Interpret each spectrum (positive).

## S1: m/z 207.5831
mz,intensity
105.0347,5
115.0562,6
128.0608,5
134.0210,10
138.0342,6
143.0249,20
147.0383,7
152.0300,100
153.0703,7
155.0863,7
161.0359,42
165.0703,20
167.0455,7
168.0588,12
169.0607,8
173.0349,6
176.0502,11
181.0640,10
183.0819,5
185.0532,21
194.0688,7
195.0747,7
Not annotated. Eluted at 306 s.

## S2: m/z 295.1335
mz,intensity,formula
107.0492,6,C7H7O+ (loss of C12H12O2)
129.0695,4,C10H9+ (loss of C9H10O3)
153.0705,8,C12H9+ (loss of C7H10O3)
155.0851,14,C12H11+ (loss of C7H8O3)
165.0700,11,C13H9+ (loss of C6H10O3)
168.0576,9,
181.0645,5,C13H9O+ (loss of C6H10O2)
183.0802,27,C13H11O+ (loss of C6H8O2)
193.0641,5,C14H9O+ (loss of C5H10O2)
211.0752,100,C14H11O2+ (loss of C5H8O)
212.0785,12,
225.0911,9,C15H13O2+ (loss of C4H6O)
Tentative composition C19H19O3+. Eluted at 306 s.

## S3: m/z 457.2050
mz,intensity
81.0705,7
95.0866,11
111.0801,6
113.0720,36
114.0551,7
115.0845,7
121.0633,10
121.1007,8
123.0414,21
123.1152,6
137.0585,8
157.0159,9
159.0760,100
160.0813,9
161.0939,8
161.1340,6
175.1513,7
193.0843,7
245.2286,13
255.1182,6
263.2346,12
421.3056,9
Small ions: 159.0760 C6H11N2O3+, 114.0551 C5H8NO2+, 111.0801 C7H11O+. Eluted at 337 s.

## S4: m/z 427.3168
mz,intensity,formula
83.0621,9,
84.0441,19,C4H6NO+
95.0854,9,C7H11+
101.0710,9,C4H9N2O+
105.0324,6,
121.0604,7,C3H9N2O3+
129.0648,13,
130.0493,100,C5H8NO3+
131.0521,5,
139.0037,9,
147.0764,26,C5H11N2O3+
157.0181,10,
237.1075,7,
261.1097,6,
351.1929,6,
Ion C23H43N2O5+, likely [M+H]+ of C23H42N2O5; structure open. Class: Carboxylic acids and derivatives. Eluted at 340 s.

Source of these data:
Organism: Homo sapiens
MS platform: maXis
Preparation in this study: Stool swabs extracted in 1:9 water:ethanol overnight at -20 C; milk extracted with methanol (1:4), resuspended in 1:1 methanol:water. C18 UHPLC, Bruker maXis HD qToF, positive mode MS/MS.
Sample metadata: clinical group: preterm infant; material: infant stool; method: C18 RP-UHPLC, positive mode, Bruker maXis
Dataset: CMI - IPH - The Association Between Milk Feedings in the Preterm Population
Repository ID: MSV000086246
